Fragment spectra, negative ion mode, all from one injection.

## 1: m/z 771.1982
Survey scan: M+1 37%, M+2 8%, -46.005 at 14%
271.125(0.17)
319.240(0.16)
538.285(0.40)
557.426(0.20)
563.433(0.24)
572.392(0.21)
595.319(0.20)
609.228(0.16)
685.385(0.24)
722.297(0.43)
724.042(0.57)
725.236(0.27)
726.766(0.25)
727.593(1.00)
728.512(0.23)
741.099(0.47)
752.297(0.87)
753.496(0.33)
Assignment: Ion formula probably C33H39O21-. A better scan would help confirm this. Much of the strong signal is not assigned to this ion. It comes off at 44.2 min. CE 35.

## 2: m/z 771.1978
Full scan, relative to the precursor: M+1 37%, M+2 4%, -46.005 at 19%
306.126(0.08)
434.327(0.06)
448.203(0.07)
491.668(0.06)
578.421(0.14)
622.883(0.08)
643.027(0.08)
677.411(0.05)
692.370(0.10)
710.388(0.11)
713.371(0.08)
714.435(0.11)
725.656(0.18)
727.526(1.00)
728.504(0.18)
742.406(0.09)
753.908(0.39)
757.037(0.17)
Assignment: Ion formula probably C33H39O21-. Much of the strong signal is not assigned to this ion. It comes off at 44.2 min. CE 35.

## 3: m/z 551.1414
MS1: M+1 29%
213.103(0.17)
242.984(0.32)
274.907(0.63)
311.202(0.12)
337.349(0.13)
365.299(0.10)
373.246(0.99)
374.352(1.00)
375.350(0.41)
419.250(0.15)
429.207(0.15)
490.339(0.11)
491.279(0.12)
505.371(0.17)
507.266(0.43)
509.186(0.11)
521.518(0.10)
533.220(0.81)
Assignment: Ion formula probably C25H27O14-. A better scan would help confirm this. Much of the strong signal is not assigned to this ion. It comes off at 44.3 min. CE 35.

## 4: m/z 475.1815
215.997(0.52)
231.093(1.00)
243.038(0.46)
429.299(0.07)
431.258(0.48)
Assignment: Ion formula probably C19H32NaO12-. This ion alone may not settle the call. Much of the strong signal is not assigned to this ion. The spectrum may be mixed. It comes off at 44.3 min. CE 35.

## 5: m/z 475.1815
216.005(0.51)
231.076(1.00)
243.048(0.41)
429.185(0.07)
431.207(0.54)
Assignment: Ion formula probably C19H32NaO12-. This ion alone may not settle the call. Much of the strong signal is not assigned to this ion. The spectrum may be mixed. It comes off at 44.3 min. CE 35.

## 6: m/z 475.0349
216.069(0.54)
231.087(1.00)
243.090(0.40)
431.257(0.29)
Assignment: Candidate ion formulas, none certain: C11H16N4O15P- (67% of fragment height). The spectrum may be mixed. It comes off at 44.3 min. CE 35.

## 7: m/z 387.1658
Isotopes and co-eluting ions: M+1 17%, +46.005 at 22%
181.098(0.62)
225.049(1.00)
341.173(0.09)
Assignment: The ion is C18H27O9-. A better scan would help confirm this. Much of the strong signal is not assigned to this ion. It comes off at 44.3 min. CE 35.

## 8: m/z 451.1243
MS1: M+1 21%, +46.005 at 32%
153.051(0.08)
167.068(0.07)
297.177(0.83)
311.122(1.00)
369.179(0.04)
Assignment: Ion formula probably C21H23O11-. A better scan would help confirm this. Much of the strong signal is not assigned to this ion. It comes off at 44.3 min. CE 35.

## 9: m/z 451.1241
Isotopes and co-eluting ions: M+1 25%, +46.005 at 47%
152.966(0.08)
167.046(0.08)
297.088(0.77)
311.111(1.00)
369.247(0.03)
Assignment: Ion formula probably C21H23O11-. A better scan would help confirm this. It comes off at 44.4 min. CE 35.

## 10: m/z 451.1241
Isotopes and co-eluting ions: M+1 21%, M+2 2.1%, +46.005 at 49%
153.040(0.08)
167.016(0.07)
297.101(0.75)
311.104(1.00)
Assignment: Ion formula probably C21H23O11-. A better scan would help confirm this. Much of the strong signal is not assigned to this ion. It comes off at 44.4 min. CE 35.

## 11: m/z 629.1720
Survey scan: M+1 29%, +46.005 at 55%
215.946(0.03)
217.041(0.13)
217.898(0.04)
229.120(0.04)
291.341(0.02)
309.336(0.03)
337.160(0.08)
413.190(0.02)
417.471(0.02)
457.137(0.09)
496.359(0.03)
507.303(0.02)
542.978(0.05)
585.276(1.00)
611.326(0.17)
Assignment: Ion formula probably C27H33O17-. Much of the strong signal is not assigned to this ion. It comes off at 44.4 min. CE 35.

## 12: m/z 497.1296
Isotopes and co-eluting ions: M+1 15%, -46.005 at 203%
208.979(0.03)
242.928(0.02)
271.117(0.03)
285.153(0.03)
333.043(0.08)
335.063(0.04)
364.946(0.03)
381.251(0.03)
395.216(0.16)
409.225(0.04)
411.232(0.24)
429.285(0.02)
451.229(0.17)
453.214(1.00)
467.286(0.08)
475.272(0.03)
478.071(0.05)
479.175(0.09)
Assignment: Ion formula probably C22H25O13-. This ion alone may not settle the call. Much of the strong signal is not assigned to this ion. It comes off at 44.4 min. CE 35.

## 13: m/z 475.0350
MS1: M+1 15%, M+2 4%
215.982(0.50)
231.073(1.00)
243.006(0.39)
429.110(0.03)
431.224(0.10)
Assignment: Candidate ion formulas, none certain: C11H16N4O15P- (77% of fragment height). It comes off at 44.4 min. CE 35.

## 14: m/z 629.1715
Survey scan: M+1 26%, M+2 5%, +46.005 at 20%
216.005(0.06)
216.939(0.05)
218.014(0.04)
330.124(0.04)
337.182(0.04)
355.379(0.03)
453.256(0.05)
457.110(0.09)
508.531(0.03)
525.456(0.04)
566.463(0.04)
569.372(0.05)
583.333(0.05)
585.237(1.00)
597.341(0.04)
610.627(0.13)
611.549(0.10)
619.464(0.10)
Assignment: Ion formula probably C27H33O17-. A better scan would help confirm this. Much of the strong signal is not assigned to this ion. It comes off at 44.4 min. CE 35.

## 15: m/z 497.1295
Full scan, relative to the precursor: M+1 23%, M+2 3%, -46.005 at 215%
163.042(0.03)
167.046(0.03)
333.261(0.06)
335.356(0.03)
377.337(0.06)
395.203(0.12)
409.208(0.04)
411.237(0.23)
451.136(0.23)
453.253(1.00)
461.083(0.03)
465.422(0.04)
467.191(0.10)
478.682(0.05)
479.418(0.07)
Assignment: Ion formula probably C22H25O13-. This ion alone may not settle the call. Much of the strong signal is not assigned to this ion. It comes off at 44.5 min. CE 35.

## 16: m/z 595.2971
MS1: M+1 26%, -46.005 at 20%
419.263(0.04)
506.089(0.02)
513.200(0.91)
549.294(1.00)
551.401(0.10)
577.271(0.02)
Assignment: Ion formula probably C27H47O14-. Much of the strong signal is not assigned to this ion. It comes off at 44.5 min. CE 35.

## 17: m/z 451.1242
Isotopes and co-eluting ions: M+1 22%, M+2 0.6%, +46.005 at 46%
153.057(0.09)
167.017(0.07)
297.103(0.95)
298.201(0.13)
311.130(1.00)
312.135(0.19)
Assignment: Ion formula probably C21H23O11-. A better scan would help confirm this. It comes off at 44.5 min. CE 35.

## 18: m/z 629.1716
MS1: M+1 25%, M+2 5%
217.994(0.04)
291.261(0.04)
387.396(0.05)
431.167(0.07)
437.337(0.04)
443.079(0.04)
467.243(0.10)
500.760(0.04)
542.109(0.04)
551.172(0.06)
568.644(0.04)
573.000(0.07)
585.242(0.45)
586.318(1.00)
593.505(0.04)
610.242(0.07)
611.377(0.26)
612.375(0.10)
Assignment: Ion formula probably C27H33O17-. Much of the strong signal is not assigned to this ion. It comes off at 44.5 min. CE 35.

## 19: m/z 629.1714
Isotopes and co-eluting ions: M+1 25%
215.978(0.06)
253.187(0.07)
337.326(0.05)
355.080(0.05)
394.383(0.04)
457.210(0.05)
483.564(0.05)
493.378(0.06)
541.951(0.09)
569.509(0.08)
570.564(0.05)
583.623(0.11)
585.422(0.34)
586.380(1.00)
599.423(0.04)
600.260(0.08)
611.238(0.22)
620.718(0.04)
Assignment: Ion formula probably C27H33O17-. A better scan would help confirm this. Much of the strong signal is not assigned to this ion. It comes off at 44.5 min. CE 35.

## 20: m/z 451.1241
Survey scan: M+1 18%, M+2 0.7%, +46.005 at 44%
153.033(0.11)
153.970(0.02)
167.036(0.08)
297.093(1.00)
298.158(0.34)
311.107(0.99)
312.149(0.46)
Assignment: Ion formula probably C21H23O11-. A better scan would help confirm this. Much of the strong signal is not assigned to this ion. It comes off at 44.5 min. CE 35.

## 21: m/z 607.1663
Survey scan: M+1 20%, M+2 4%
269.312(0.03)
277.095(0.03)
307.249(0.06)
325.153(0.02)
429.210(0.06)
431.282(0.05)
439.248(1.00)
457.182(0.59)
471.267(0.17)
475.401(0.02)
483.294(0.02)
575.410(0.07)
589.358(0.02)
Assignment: Ion formula probably C28H31O15-. A better scan would help confirm this. Much of the strong signal is not assigned to this ion. It comes off at 44.6 min. CE 35.

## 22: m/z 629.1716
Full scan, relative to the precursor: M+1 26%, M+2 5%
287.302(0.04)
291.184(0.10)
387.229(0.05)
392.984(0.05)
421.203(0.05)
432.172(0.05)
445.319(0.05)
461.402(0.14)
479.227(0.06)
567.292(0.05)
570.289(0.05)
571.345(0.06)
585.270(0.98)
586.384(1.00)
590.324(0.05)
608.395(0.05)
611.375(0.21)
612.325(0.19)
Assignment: Ion formula probably C27H33O17-. Much of the strong signal is not assigned to this ion. It comes off at 44.6 min. CE 35.

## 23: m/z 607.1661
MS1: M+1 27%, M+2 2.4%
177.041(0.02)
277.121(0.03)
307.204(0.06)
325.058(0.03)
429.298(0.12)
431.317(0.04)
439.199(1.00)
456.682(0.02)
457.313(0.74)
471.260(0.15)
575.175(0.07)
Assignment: Ion formula probably C28H31O15-. Much of the strong signal is not assigned to this ion. It comes off at 44.6 min. CE 35.

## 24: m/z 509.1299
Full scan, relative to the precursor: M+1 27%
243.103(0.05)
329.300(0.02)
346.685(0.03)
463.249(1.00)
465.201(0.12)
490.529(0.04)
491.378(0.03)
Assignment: Ion formula probably C23H25O13-. Much of the strong signal is not assigned to this ion. It comes off at 44.6 min. CE 35.

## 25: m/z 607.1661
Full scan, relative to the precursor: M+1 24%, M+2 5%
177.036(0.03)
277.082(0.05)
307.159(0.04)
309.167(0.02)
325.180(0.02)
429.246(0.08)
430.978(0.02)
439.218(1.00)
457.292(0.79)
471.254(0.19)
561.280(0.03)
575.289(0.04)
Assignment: Ion formula probably C28H31O15-. A better scan would help confirm this. Much of the strong signal is not assigned to this ion. It comes off at 44.6 min. CE 35.

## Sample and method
Listed for the study as a whole: Petroselinum crispum, blank sample
Acquired on: LTQ-FT (Thermo Fisher Scientific)
Sample: treatment: cultivation shelf grown, 34S labeled; tissue: root; cultivar: Paramount
Dataset: LC-MS analysis of parsley
